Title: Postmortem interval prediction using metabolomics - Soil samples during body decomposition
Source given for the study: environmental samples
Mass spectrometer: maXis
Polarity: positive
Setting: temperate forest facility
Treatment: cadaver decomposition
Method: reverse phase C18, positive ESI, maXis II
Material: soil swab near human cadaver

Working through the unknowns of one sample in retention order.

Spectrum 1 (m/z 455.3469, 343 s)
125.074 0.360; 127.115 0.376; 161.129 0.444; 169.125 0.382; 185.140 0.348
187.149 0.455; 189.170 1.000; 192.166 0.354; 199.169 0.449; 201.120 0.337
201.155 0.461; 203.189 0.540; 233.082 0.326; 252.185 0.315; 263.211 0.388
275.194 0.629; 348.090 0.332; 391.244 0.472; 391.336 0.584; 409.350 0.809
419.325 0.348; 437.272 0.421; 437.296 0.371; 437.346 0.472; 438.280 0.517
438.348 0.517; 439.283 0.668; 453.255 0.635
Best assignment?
Best ion formula, uncertain: C30H47O3+. This scan alone may not settle the call. Some main peaks are unassigned, so the spectrum may be mixed.

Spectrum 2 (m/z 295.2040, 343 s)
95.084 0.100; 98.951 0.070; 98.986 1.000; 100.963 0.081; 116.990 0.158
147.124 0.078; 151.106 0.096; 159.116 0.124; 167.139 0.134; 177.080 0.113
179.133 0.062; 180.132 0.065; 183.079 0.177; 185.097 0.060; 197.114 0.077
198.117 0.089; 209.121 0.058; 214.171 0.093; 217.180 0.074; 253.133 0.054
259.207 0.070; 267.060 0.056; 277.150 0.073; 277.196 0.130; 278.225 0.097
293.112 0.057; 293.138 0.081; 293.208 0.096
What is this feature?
Ranked ion formulas (unconfirmed): C14H32O4P+ 0.18. Mass differences fit H2O to 277.196. Fragments with one fitting formula: 151.106 C5H15N2O3+.

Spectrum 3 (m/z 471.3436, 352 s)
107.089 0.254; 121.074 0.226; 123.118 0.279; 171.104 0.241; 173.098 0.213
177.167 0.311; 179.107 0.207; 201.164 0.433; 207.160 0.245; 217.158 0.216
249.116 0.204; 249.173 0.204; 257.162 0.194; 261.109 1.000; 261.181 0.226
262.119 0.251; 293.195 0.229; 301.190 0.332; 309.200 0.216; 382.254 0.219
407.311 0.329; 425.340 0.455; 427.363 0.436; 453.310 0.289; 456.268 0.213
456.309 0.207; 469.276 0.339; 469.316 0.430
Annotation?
Best ion formula, uncertain: C30H47O4+. This scan alone may not settle the call.

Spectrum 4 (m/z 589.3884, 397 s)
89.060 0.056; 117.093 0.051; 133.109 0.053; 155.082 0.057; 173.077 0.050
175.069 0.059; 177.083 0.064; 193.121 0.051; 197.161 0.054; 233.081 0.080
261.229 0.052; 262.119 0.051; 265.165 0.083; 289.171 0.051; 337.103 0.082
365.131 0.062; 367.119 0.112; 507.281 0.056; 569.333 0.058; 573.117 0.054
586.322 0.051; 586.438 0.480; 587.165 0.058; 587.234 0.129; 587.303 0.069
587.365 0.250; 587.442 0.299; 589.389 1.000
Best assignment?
Fragments with one fitting formula: 117.093 C6H13O2+, 89.060 C4H9O2+.

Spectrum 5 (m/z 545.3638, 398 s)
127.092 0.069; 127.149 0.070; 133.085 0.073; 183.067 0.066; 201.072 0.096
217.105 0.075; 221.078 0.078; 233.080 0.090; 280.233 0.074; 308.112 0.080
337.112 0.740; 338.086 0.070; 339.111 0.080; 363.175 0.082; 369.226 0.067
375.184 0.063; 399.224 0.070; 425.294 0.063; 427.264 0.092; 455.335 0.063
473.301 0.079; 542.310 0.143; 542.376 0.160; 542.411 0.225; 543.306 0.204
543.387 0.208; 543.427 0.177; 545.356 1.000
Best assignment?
Fragments with one fitting formula: 127.149 C9H19+.

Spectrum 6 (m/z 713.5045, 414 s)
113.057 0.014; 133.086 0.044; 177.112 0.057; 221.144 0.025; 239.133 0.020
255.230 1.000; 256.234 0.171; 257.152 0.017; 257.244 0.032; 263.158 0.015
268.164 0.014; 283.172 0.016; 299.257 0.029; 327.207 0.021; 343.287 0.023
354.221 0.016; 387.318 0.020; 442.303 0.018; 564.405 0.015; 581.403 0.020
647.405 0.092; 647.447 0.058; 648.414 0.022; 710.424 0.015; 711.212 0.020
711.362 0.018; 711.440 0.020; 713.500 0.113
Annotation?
Best ion formula, uncertain: C36H73O13+.
Chance of each structure for C36H72O13 [M+H]+: CCCCCCCCCCCCCC(=O)OCCOCCOCCOCCOCCOCCOCCOCCOCCOCCOCCO 0.14; something else 0.86
Annotated peaks: 133.086 = C6H13O3+; 177.112 = C8H17O4+; 255.230 = C16H31O2+; 713.500 = C36H73O13+ precursor

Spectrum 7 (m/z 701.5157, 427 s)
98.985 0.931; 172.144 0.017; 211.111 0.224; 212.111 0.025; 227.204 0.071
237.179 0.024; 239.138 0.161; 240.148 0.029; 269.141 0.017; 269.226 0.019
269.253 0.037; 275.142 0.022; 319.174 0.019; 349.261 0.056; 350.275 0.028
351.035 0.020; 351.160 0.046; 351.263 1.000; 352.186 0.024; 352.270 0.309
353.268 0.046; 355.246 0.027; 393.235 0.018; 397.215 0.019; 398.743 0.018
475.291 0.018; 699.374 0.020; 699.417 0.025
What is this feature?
Best ion formula, uncertain: C36H79O8P2+. Likely class: Organic phosphoric acids and derivatives.
Annotated peaks: 98.985 = H4O4P+; 351.263 = C18H40O4P+

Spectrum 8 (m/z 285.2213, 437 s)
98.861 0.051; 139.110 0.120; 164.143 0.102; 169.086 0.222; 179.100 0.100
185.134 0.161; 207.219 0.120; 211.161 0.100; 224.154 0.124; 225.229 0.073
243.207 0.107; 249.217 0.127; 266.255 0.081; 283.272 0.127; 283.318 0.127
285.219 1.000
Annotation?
Best ion formula, uncertain: C18H30NaO+. Another ion of the same compound would help confirm this.

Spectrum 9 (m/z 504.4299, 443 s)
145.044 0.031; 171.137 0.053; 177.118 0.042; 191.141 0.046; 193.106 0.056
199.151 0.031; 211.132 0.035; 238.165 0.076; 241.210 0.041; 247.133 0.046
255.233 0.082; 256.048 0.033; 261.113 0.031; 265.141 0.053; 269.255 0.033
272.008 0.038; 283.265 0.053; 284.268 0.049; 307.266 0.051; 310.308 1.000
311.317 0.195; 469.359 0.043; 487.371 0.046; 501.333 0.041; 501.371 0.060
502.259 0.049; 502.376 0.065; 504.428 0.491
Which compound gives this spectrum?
Ranked ion formulas (unconfirmed): C28H58NO6+ 0.10.

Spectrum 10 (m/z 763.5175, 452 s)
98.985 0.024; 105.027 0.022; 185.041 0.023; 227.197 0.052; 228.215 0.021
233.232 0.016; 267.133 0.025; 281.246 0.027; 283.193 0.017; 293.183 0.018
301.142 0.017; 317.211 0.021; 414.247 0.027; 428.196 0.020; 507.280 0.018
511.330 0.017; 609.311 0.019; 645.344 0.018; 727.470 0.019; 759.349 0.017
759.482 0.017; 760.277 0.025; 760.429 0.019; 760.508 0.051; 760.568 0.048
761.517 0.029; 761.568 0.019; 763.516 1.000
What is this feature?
Best ion formula, uncertain: C38H76NaO13+. Another ion of the same compound would help confirm this.

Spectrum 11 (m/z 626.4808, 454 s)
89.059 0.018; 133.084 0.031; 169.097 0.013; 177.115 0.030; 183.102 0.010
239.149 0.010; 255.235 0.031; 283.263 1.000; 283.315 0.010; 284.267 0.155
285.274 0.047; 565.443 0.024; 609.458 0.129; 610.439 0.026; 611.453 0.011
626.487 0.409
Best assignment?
[M+NH4]+ of C32H64O10; a weak lead is CCCCCCCCCCCCCCCC(=O)OCCOCCOCCOCCOCCOCCOCCOCCO or something close to it. Likely class: Fatty Acyls.
Chance of each structure for C32H64O10 [M+NH4]+: CCCCCCCCCCCCCCCC(=O)OCCOCCOCCOCCOCCOCCOCCOCCO 0.68; something else 0.32
Annotated peaks: 283.263 = C18H35O2+; 609.458 = C32H65O10+ (loss of NH3); 626.487 = C32H68NO10+ precursor

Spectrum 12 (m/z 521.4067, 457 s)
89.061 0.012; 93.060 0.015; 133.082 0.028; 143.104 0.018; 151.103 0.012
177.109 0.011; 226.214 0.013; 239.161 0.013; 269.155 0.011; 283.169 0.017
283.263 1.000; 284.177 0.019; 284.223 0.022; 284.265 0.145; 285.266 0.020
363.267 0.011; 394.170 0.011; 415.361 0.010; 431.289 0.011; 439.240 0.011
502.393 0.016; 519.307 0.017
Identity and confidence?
[M+H]+ of C28H56O8; a weak lead is CCCCCCCCCCCCCCCC(=O)OCCOCCOCCOCCOCCOCCO or something close to it. Likely class: Fatty Acyls.
Chance of each structure for C28H56O8 [M+H]+: CCCCCCCCCCCCCCCC(=O)OCCOCCOCCOCCOCCOCCO 0.65; something else 0.35
Annotated peaks: 283.263 = C18H35O2+

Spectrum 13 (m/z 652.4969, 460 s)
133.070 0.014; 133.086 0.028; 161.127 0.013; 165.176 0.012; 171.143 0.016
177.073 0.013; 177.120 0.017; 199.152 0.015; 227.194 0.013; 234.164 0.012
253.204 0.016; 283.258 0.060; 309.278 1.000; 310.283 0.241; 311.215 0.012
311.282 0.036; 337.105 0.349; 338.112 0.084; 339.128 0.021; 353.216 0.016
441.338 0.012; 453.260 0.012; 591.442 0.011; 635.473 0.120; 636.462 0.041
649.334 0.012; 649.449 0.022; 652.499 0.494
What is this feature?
[M+NH4]+ of C34H66O10; a weak lead is CCCCCCCCC=CCCCCCCCC(=O)OCCOCCOCCOCCOCCOCCOCCOCCO or something close to it. Likely class: Fatty Acyls.
Chance of each structure for C34H66O10 [M+NH4]+: CCCCCCCCC=CCCCCCCCC(=O)OCCOCCOCCOCCOCCOCCOCCOCCO 0.57; something else 0.43
Annotated peaks: 309.278 = C20H37O2+; 635.473 = C34H67O10+ (loss of NH3); 636.462 = C33H66NO10+ (loss of CH4); 652.499 = C34H70NO10+ precursor

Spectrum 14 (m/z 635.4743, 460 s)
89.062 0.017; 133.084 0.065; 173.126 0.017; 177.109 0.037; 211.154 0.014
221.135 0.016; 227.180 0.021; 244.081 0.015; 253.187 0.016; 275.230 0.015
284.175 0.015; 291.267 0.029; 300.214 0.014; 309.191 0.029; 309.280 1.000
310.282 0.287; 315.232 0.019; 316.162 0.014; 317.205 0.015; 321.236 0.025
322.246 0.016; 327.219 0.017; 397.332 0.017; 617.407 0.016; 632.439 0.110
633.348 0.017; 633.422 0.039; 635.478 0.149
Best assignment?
[M+H]+ of C34H66O10; a weak lead is CCCCCCCCC=CCCCCCCCC(=O)OCCOCCOCCOCCOCCOCCOCCOCCO or something close to it.
Chance of each structure for C34H66O10 [M+H]+: CCCCCCCCC=CCCCCCCCC(=O)OCCOCCOCCOCCOCCOCCOCCOCCO 0.50; something else 0.50
Annotated peaks: 309.280 = C20H37O2+; 635.478 = C34H67O10+ precursor

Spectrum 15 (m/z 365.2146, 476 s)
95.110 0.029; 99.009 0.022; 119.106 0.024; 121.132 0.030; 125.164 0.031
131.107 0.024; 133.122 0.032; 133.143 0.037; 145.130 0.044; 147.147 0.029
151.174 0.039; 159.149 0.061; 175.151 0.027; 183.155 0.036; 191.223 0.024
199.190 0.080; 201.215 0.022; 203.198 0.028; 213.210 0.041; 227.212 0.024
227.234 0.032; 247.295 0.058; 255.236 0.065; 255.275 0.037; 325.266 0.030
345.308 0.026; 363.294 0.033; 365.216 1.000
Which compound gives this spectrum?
Fragments with one fitting formula: 147.147 C7H19N2O+, 133.143 C5H17N4+, 133.122 C7H17O2+, 119.106 C6H15O2+, 99.009 C4H3O3+.

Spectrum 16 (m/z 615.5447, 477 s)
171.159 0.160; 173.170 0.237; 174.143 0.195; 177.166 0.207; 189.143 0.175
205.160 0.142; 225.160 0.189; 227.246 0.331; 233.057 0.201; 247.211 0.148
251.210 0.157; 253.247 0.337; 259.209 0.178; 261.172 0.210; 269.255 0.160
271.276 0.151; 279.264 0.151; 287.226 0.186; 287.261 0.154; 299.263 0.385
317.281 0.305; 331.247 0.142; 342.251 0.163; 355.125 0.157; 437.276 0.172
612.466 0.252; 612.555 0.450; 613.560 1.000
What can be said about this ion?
Fragments with one fitting formula: 171.159 C8H19N4+.

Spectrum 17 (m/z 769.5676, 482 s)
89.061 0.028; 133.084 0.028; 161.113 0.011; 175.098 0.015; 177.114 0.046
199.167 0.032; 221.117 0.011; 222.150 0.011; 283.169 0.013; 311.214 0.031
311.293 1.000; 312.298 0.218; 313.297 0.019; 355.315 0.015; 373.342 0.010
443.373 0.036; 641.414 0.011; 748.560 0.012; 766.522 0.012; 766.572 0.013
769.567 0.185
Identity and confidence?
[M+H]+ of C40H80O13; a weak lead is CCCCCCCCCCCCCCCCCC(=O)OCCOCCOCCOCCOCCOCCOCCOCCOCCOCCOCCO or something close to it.
Chance of each structure for C40H80O13 [M+H]+: CCCCCCCCCCCCCCCCCC(=O)OCCOCCOCCOCCOCCOCCOCCOCCOCCOCCOCCO 0.65; something else 0.35
Annotated peaks: 311.293 = C20H39O2+; 769.567 = C40H81O13+ precursor

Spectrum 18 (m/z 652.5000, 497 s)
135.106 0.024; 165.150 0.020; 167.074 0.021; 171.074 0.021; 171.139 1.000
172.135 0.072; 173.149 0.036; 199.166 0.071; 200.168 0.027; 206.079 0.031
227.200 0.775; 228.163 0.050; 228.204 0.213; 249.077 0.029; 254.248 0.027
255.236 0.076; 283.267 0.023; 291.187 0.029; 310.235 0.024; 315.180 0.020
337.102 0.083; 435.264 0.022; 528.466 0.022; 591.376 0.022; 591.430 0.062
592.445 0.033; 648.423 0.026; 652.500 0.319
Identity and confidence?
[M+NH4]+ of C34H66O10; a weak lead is CCCCCCCCCCCC(=O)OCCOCCOCCOCCOCCOCCOCCOC(=O)CCCCCCC or something close to it. Likely class: Fatty Acyls.
Chance of each structure for C34H66O10 [M+NH4]+: CCCCCCCCCCCC(=O)OCCOCCOCCOCCOCCOCCOCCOC(=O)CCCCCCC 0.63; something else 0.37
Annotated peaks: 171.139 = C10H19O2+; 227.200 = C14H27O2+; 652.500 = C34H70NO10+ precursor

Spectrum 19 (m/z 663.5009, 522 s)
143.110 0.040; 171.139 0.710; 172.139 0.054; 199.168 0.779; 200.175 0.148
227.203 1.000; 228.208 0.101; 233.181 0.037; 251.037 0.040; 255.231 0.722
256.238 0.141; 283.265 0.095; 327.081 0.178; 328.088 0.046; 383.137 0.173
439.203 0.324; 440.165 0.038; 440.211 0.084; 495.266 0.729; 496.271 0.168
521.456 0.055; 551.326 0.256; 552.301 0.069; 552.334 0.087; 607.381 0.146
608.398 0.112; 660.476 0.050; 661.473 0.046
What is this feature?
Best ion formula, uncertain: C36H71O10+. Another ion of the same compound would help confirm this.
Annotated peaks: 171.139 = C10H19O2+; 199.168 = C12H23O2+; 227.203 = C14H27O2+; 255.231 = C16H31O2+; 283.265 = C18H35O2+; 521.456 = C33H61O4+

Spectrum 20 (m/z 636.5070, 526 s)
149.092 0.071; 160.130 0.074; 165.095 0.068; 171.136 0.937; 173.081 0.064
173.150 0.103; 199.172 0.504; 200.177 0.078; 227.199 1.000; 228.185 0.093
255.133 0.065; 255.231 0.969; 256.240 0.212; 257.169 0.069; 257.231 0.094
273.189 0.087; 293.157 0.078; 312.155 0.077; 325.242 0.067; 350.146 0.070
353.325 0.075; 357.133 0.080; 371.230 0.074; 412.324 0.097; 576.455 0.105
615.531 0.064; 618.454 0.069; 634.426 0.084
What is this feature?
C34H70NO9+; most likely C34H66O9 as [M+NH4]+. No structure assigned. This scan alone may not settle the call.
Chance of each structure for C34H66O9 [M+NH4]+: CCCCCCCCCCCCCC(=O)OCCOCCOCCOCCOCCOCCOC(=O)CCCCCCC (in silico) 0.15; something else 0.85
Annotated peaks: 171.136 = C10H19O2+; 173.081 = C8H13O4+; 227.199 = C14H27O2+; 255.231 = C16H31O2+; 293.157 = C13H25O7+; 371.230 = C16H35O9+

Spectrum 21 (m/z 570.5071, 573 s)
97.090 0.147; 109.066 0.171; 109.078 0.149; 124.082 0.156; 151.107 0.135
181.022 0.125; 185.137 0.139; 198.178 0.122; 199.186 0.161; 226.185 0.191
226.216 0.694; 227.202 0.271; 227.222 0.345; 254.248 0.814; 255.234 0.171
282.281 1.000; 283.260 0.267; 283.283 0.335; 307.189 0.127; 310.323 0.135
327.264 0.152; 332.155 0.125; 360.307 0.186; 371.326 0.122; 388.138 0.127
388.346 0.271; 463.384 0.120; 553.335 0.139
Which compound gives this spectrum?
Best ion formula, uncertain: C34H68NO5+.
Annotated peaks: 109.066 = C7H9O+; 226.216 = C14H28NO+; 227.202 = C14H27O2+; 254.248 = C16H32NO+; 255.234 = C16H31O2+; 282.281 = C18H36NO+; 283.260 = C18H35O2+; 360.307 = C20H42NO4+; 388.346 = C22H46NO4+
